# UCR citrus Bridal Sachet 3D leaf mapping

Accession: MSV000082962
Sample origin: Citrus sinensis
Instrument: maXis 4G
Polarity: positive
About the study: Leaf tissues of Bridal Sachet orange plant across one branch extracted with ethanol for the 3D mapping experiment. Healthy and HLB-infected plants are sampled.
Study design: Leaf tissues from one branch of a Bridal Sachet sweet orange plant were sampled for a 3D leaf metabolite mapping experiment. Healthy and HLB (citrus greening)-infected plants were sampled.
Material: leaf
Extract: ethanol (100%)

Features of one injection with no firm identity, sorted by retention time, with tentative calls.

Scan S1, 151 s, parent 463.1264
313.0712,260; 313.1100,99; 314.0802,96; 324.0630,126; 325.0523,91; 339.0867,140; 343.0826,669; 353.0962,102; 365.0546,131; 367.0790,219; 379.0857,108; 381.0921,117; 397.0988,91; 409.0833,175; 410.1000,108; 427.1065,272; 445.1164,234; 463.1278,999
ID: Precursor loses H2O to 445.1164, 2 H2O to 427.1065. Ranked ion formulas (unconfirmed): C20H23N4O7S+ 0.21; C28H19N2O5+ 0.14.

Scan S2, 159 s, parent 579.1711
177.0536,22; 271.0596,999 <C15H11O5+>; 272.0606,127; 273.0655,37; 433.1129,585 <C21H21O10+>; 434.1147,71; 435.1198,33; 579.1716,303 <C27H31O14+ precursor>
ID: [M+H]+ of C27H30O14; a weak lead is Isorhoifolin, CC1OC(OCC2OC(Oc3cc(O)c4c(=O)cc(-c5ccc(O)cc5)oc4c3)C(O)C(O)C2O)C(O)C(O)C1O or something close to it. (p = 0.68).
Candidates for C27H30O14 [M+H]+, with the chance of each: Isorhoifolin, CC1OC(OCC2OC(Oc3cc(O)c4c(=O)cc(-c5ccc(O)cc5)oc4c3)C(O)C(O)C2O)C(O)C(O)C1O: 68% | not listed: 32%

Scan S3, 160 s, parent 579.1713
129.0502,46; 177.0523,23; 185.9546,26; 207.0898,30; 271.0593,999 <C15H11O5+>; 272.0614,171; 273.0544,21; 324.0643,26; 419.0880,23; 433.1119,688 <C21H21O10+>; 434.1133,152; 435.1181,24; 456.9929,23; 480.0727,22; 559.0975,25; 561.1438,23; 576.8456,23; 579.1677,265 <C27H31O14+ precursor>
ID: [M+H]+ of C27H30O14; a weak lead is Isorhoifolin, CC1OC(OCC2OC(Oc3cc(O)c4c(=O)cc(-c5ccc(O)cc5)oc4c3)C(O)C(O)C2O)C(O)C(O)C1O or something close to it. (p = 0.66).
Candidates for C27H30O14 [M+H]+, with the chance of each: Isorhoifolin, CC1OC(OCC2OC(Oc3cc(O)c4c(=O)cc(-c5ccc(O)cc5)oc4c3)C(O)C(O)C2O)C(O)C(O)C1O: 66% | not listed: 34%

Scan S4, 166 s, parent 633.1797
137.0534,31; 153.0172,84 <C7H5O4+>; 177.0511,32 <C8H10NaO3+>; 237.0300,36; 253.0602,34 <C17H10NaO+>; 303.0863,220 <C16H15O6+>; 304.0880,43; 331.0998,105; 341.0349,35; 359.0411,41; 377.0556,133; 395.0682,45; 476.1188,269; 477.1145,56 <C26H21O9+>; 630.1663,148; 630.6653,84; 631.1780,125; 633.1793,999 <C28H34NaO15+ precursor>
ID: Likely COc1cc(C2CC(=O)c3c(O)cc(OC4OC(CO)C(O)C(O)C4OC4OC(C)C(O)C(O)C4O)cc3O2)ccc1O or a close isomer (C28H34O15, [M+Na]+). (p = 0.80).
Candidates for C28H34O15 [M+Na]+, with the chance of each: Hesperidin, COc1ccc(C2CC(=O)c3c(O)cc(OC4OC(COC5OC(C)C(O)C(O)C5O)C(O)C(O)C4O)cc3O2)cc1O: 30% | Neohesperidin, COc1ccc(C2CC(=O)c3c(O)cc(OC4OC(CO)C(O)C(O)C4OC4OC(C)C(O)C(O)C4O)cc3O2)cc1O: 9% | Clematin, COc1cc(C2CC(=O)c3c(O)cc(OC4OC(COC5OC(C)C(O)C(O)C5O)C(O)C(O)C4O)cc3O2)ccc1O: 7% | COc1cc(C2CC(=O)c3c(O)cc(OC4OC(CO)C(O)C(O)C4OC4OC(C)C(O)C(O)C4O)cc3O2)ccc1O: 5% | COc1ccc(C=CC(=O)c2c(O)cc(OC3OC(CO)C(O)C(O)C3OC3OC(C)C(O)C(O)C3O)cc2O)cc1O: 4% | not listed: 45%

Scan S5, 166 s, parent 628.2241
147.0643,100 <C6H11O4+>; 153.0173,130 <C7H5O4+>; 177.0544,106 <C10H9O3+>; 179.0343,65 <C9H7O4+>; 217.9900,55; 303.0868,999 <C16H15O6+>; 304.0917,102; 341.0368,62; 377.0553,126 <C10H17O15+>; 395.0660,88; 413.1221,66; 431.1264,96; 432.1295,53; 449.1469,178; 465.1376,199 <C22H25O11+>; 476.1146,330; 477.1187,60; 611.2003,70 <C28H35O15+ (loss of NH3)>
ID: [M+NH4]+ of C28H34O15: Hesperidin, COc1ccc(C2CC(=O)c3c(O)cc(OC4OC(COC5OC(C)C(O)C(O)C5O)C(O)C(O)C4O)cc3O2)cc1O, or an isomer much like it. This scan alone may not settle the call. (p = 0.91).
Candidates for C28H34O15 [M+NH4]+, with the chance of each: Hesperidin, COc1ccc(C2CC(=O)c3c(O)cc(OC4OC(COC5OC(C)C(O)C(O)C5O)C(O)C(O)C4O)cc3O2)cc1O: 41% | COc1ccc(C2CC(=O)c3c(O)cc(OC4OC(CO)C(OC5OC(C)C(O)C(O)C5O)C(O)C4O)cc3O2)cc1O: 7% | Neohesperidin, COc1ccc(C2CC(=O)c3c(O)cc(OC4OC(CO)C(O)C(O)C4OC4OC(C)C(O)C(O)C4O)cc3O2)cc1O: 7% | COc1ccc(C2CC(=O)c3cc(OC4OC(COC5OC(C)C(O)C(O)C5O)C(O)C(O)C4O)cc(O)c3O2)cc1O: 3% | not listed: 42%

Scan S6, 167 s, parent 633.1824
137.0562,42 <C6H10NaO2+>; 153.0153,73 <C5H6NaO4+>; 177.0551,50 <C10H9O3+>; 233.0055,42; 245.0443,35 <C13H9O5+>; 286.0676,51; 301.0698,50; 303.0921,140 <C9H19O11+>; 304.0841,57; 325.0705,39; 331.0653,44; 377.0527,51; 476.1208,151; 483.1126,44; 630.1749,115; 630.6821,57; 631.1645,44; 633.1802,999 <C28H34NaO15+ precursor>
ID: Ion formula probably C28H34NaO15+. This scan alone may not settle the call. (p = 0.83)

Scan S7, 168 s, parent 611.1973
85.0232,46; 129.0504,54; 147.0626,36; 153.0170,67 <C7H5O4+>; 177.0521,30; 258.0518,85; 286.0476,258; 287.0531,43; 301.0711,999 <C16H13O6+>; 302.0742,189; 303.0876,450 <C16H15O6+>; 304.0879,69; 431.1330,35; 449.1468,65; 463.1255,581 <C22H23O11+>; 464.1249,113; 465.1383,97 <C22H25O11+>; 609.1834,352
ID: Likely Hesperidin, COc1ccc(C2CC(=O)c3c(O)cc(OC4OC(COC5OC(C)C(O)C(O)C5O)C(O)C(O)C4O)cc3O2)cc1O or a close isomer (C28H34O15, [M+H]+). Class: Flavonoids. (p = 0.82).
Candidates for C28H34O15 [M+H]+, with the chance of each: Hesperidin, COc1ccc(C2CC(=O)c3c(O)cc(OC4OC(COC5OC(C)C(O)C(O)C5O)C(O)C(O)C4O)cc3O2)cc1O: 35% | Neohesperidin, COc1ccc(C2CC(=O)c3c(O)cc(OC4OC(CO)C(O)C(O)C4OC4OC(C)C(O)C(O)C4O)cc3O2)cc1O: 4% | Clematin, COc1cc(C2CC(=O)c3c(O)cc(OC4OC(COC5OC(C)C(O)C(O)C5O)C(O)C(O)C4O)cc3O2)ccc1O: 4% | COc1ccc(C=CC(=O)c2c(O)cc(OC3OC(CO)C(O)C(O)C3OC3OC(C)C(O)C(O)C3O)cc2O)cc1O: 4% | not listed: 53%

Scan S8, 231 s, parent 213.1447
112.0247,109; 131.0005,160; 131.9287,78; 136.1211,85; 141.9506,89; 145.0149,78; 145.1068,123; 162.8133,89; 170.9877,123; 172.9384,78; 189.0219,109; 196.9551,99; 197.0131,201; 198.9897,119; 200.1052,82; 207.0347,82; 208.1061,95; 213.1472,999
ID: Ion formula probably C10H22NaO3+. Another ion of the same compound would help confirm this.

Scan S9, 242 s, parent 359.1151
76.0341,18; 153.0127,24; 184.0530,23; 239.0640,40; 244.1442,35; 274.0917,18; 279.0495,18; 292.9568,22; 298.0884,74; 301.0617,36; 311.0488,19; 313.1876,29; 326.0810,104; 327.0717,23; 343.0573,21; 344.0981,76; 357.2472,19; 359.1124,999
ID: Composition C19H19O7+; not identified further. This scan alone may not settle the call.

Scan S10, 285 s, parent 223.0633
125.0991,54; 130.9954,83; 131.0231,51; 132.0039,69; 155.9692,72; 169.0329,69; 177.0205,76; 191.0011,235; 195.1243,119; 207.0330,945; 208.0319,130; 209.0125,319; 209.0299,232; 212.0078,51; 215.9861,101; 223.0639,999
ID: Likely siloxane background ion. This scan alone may not settle the call. (p = 0.93)

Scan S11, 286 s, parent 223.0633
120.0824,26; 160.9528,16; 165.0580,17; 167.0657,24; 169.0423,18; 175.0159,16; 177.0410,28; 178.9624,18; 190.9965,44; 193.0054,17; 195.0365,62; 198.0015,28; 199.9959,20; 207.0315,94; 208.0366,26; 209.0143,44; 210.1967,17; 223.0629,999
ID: Likely siloxane background ion. This scan alone may not settle the call. (p = 0.93)

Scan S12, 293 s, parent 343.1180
153.0105,24; 181.0206,13; 182.0186,12; 244.0299,11; 283.0605,19 <C16H11O5+ (loss of C3H8O)>; 284.0694,51; 285.0757,73 <C16H13O5+ (loss of C3H6O)>; 286.0760,13; 297.9844,16; 300.1090,15; 312.0620,32; 313.0703,219 <C17H13O6+ (loss of C2H6)>; 314.0766,48; 314.1896,11; 316.8967,10; 328.0958,18; 330.0672,54; 343.1175,999 <C19H19O6+ precursor>
ID: C19H19O6+; most likely C19H18O6 as [M+H]+. No structure assigned. (p = 0.85)

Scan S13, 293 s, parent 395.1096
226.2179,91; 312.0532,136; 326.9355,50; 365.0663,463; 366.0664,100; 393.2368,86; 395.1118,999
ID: C20H20NaO7+; most likely C20H20O7 as [M+Na]+. No structure assigned.

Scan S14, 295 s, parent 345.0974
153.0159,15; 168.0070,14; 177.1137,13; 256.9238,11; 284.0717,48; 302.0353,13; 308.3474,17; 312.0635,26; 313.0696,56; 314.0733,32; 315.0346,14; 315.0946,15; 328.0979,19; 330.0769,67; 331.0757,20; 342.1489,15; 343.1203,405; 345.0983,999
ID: Composition C18H17O7+; not identified further. This scan alone may not settle the call.

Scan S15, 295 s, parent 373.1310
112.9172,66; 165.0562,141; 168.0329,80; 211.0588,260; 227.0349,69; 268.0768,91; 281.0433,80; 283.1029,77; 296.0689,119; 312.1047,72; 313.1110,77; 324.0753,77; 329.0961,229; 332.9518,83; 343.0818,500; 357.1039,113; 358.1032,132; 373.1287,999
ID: Ion formula probably C20H21O7+. This scan alone may not settle the call.

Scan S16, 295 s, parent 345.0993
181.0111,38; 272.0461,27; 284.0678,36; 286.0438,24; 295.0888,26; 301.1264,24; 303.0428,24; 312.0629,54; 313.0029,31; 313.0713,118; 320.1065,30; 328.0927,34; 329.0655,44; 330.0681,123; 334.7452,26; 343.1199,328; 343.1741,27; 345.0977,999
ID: Composition C18H17O7+; not identified further. This scan alone may not settle the call.

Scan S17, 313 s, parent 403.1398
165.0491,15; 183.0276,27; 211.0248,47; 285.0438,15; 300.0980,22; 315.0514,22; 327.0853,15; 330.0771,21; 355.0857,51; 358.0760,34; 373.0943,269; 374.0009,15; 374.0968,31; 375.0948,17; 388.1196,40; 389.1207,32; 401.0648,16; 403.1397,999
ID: Composition C21H23O8+; not identified further.

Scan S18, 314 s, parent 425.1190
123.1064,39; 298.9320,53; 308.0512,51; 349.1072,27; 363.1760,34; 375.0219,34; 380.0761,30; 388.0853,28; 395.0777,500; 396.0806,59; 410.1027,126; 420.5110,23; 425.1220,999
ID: Composition C21H22NaO8+; not identified further. This scan alone may not settle the call.

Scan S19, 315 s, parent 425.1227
185.0758,23; 233.0033,20; 280.9757,27; 323.0445,24; 326.8953,25; 338.0344,28; 395.0751,675 <C19H16NaO8+ (loss of C2H6)>; 396.0781,155; 403.1414,102; 404.8633,24; 405.1549,17; 410.0990,55; 411.1070,19; 413.0663,31; 413.0869,39; 425.1215,999 <C21H22NaO8+ precursor>
ID: C21H22NaO8+; most likely C21H22O8 as [M+Na]+. No structure assigned. Class: Flavonoids. This scan alone may not settle the call. (p = 0.80)

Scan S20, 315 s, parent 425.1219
173.8949,13; 194.0194,15; 204.0152,20; 208.8529,11; 282.9568,11; 332.9479,12; 335.0551,14; 337.0264,12; 395.0745,259 <C19H16NaO8+ (loss of C2H6)>; 396.0814,77; 397.0680,22; 403.1413,50; 404.1399,12; 410.0911,58; 411.1050,20 <C20H20NaO8+ (loss of CH2)>; 425.1206,999 <C21H22NaO8+ precursor>
ID: C21H22NaO8+; most likely C21H22O8 as [M+Na]+. No structure assigned. Class: Flavonoids. This scan alone may not settle the call. (p = 0.80)

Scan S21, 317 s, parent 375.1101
169.0101,102; 175.0403,75; 215.0163,63 <C8H7O7+>; 242.0409,75; 250.9506,63; 313.0652,78; 327.0475,51 <C17H11O7+ (loss of C2H8O)>; 328.0475,96; 331.0605,78; 332.0861,39; 341.0641,39 <C18H13O7+ (loss of CH6O)>; 342.0739,117; 345.0614,537 <C17H13O8+ (loss of C2H6)>; 345.3177,39; 361.0694,45; 373.1181,33; 373.2592,48; 375.1070,999 <C19H19O8+ precursor>
ID: Ion formula probably C19H19O8+. Class: Flavonoids. (p = 0.79)

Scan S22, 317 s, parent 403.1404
211.0254,49; 300.0213,53; 301.0705,60 <C16H13O6+>; 327.0768,43; 329.0462,37; 330.0894,33; 342.0781,33; 343.0451,86; 345.0891,53; 355.0797,51 <C19H15O7+ (loss of C2H8O)>; 358.0785,54; 359.1140,42 <C19H19O7+ (loss of C2H4O)>; 365.0769,35; 373.0923,939 <C19H17O8+ (loss of C2H6)>; 374.0945,80; 388.1180,160; 389.1165,62; 403.1406,999 <C21H23O8+ precursor>
ID: C21H23O8+; most likely C21H22O8 as [M+H]+. No structure assigned. Class: Flavonoids. (p = 0.86).
Candidates for C21H22O8 [M+H]+, with the chance of each: Nobiletin, COc1ccc(-c2cc(=O)c3c(OC)c(OC)c(OC)c(OC)c3o2)cc1OC: 7% | COc1ccc(OC)c(-c2cc(=O)c3c(OC)c(OC)c(OC)c(OC)c3o2)c1: 4% | Hexamethylquercetagetin, COc1ccc(-c2oc3cc(OC)c(OC)c(OC)c3c(=O)c2OC)cc1OC: 4% | not listed: 85%

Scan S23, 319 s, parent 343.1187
152.9834,46; 169.0707,35; 202.9664,46; 237.1685,38; 281.0801,43 <C17H13O4+ (loss of C2H6O2)>; 282.0868,118; 283.0970,80 <C17H15O4+ (loss of C2H4O2)>; 285.0699,115; 297.0744,121 <C17H13O5+ (loss of C2H6O)>; 299.0936,105; 309.0715,43; 310.0866,96; 313.0694,470 <C17H13O6+ (loss of C2H6)>; 327.0877,142 <C18H15O6+ (loss of CH4)>; 328.0956,98; 329.8745,49; 341.1826,46; 343.1154,999 <C19H19O6+ precursor>
ID: C19H19O6+; most likely C19H18O6 as [M+H]+. No structure assigned. This scan alone may not settle the call. (p = 0.88)

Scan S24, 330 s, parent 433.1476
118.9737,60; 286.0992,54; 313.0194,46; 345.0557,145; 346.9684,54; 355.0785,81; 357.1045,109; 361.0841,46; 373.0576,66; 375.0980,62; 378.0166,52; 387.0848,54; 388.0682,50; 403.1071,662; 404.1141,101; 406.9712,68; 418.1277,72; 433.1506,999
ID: C22H25O9+; most likely C22H24O9 as [M+H]+. No structure assigned.

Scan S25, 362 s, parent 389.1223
158.9969,8; 197.0044,21; 250.9378,8; 316.0523,10; 327.0847,9; 341.0613,46 <C18H13O7+ (loss of C2H8O)>; 342.0638,15; 345.0430,10; 355.0816,12 <C19H15O7+ (loss of CH6O)>; 356.0788,8; 357.0871,12; 359.0762,221 <C18H15O8+ (loss of C2H6)>; 360.0772,31; 360.1094,9; 373.0874,12 <C19H17O8+ (loss of CH4)>; 374.1028,30; 375.1019,14; 389.1223,999 <C20H21O8+ precursor>
ID: C20H21O8+; most likely C20H20O8 as [M+H]+. No structure assigned. Class: Flavonoids. This scan alone may not settle the call. (p = 0.89).
Candidates for C20H20O8 [M+H]+, with the chance of each: 5-Demethylnobiletin, COc1ccc(-c2cc(=O)c3c(O)c(OC)c(OC)c(OC)c3o2)cc1OC: 10% | UNII-8YB4C23QVN, COc1ccc(-c2cc(=O)c3c(OC)c(OC)c(O)c(OC)c3o2)cc1OC: 4% | 4'-hydroxy-3',5,6,7,8-pentamethoxyflavone, COc1cc(-c2cc(=O)c3c(OC)c(OC)c(OC)c(OC)c3o2)ccc1O: 3% | not listed: 83%
